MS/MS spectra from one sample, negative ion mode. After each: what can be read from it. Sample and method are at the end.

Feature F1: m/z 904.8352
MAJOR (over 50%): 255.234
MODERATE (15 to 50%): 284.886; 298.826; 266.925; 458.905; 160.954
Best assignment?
Best ion formula, uncertain: C57H110NO6-. Some main peaks are unassigned, so the spectrum may be mixed. Observed at 14.6 min.

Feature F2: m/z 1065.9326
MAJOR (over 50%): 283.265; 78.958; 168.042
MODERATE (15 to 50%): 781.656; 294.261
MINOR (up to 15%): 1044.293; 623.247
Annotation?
Best ion formula, uncertain: C64H126N2O7P-. This ion alone may not settle the call. Estimated probability 0.66. Observed at 14.9 min.

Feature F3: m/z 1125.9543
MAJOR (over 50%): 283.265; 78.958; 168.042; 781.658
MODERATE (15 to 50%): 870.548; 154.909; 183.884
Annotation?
Best ion formula, uncertain: C66H130N2O9P-. This scan alone may not settle the call. Observed at 14.8 min.

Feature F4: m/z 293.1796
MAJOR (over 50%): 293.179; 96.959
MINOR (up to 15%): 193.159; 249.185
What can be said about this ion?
C14H29O4S-; most likely C14H30O4S as [M-H]-. No structure assigned. Observed at 14.6 min.

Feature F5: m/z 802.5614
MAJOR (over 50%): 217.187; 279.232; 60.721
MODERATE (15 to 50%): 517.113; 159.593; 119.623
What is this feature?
Composition C43H81NO10P-; not identified further. Some main peaks are unassigned, so the spectrum may be mixed. Observed at 15.1 min.

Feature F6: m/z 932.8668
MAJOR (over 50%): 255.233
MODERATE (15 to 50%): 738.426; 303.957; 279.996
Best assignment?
Best ion formula, uncertain: C59H114NO6-. Class: Fatty Acyls. Estimated probability 0.83. Observed at 14.9 min.

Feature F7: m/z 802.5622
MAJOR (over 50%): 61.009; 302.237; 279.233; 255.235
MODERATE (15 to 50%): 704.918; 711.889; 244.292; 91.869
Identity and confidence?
Composition C43H81NO10P-; not identified further. This scan alone may not settle the call. Observed at 14.7 min.

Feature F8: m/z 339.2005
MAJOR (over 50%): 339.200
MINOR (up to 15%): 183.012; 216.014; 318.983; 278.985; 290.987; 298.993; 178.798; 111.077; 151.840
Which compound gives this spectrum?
C19H31O3S-; most likely C19H32O3S as [M-H]-. No structure assigned. Observed at 15.0 min.

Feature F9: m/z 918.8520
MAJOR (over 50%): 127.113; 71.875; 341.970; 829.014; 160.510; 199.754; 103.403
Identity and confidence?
Best ion formula, uncertain: C58H112NO6-. This scan alone may not settle the call. Some main peaks are unassigned, so the spectrum may be mixed. Observed at 14.8 min.

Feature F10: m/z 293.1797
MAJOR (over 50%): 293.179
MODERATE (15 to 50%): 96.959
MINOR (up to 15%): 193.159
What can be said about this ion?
C14H29O4S-; most likely C14H30O4S as [M-H]-. No structure assigned. Observed at 15.2 min.

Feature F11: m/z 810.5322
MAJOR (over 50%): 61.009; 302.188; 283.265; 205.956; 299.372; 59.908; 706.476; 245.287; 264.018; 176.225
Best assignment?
Best ion formula, uncertain: C44H77NO10P-. This scan alone may not settle the call. Observed at 15.1 min.

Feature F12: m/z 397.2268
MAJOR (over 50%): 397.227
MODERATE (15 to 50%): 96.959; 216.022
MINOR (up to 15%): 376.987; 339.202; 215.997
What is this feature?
Best ion formula, uncertain: C18H37O7S-. This ion alone may not settle the call. Observed at 14.8 min.

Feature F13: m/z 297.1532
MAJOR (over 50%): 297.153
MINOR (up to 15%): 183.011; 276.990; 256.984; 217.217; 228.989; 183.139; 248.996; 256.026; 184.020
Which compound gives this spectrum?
C16H25O3S-; most likely C16H26O3S as [M-H]-. No structure assigned. Observed at 14.6 min.

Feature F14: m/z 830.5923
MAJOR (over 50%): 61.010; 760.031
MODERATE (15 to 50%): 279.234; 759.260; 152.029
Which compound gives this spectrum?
Best ion formula, uncertain: C45H85NO10P-. Observed at 14.7 min.

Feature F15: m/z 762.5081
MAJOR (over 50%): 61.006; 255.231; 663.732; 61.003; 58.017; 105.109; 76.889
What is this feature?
Best ion formula, uncertain: C43H73NO8P-. Some main peaks are unassigned, so the spectrum may be mixed. Observed at 14.6 min.

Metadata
Organism: Mus musculus
MS platform: Thermo Q Exactive HF-X Orbitrap
Strain: C57BL/6J
Genotype: wild type
Material: liver
Method: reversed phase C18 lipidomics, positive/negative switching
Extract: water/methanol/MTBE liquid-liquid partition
Sample metadata: experimental factor(s): p53 +/+
Dataset: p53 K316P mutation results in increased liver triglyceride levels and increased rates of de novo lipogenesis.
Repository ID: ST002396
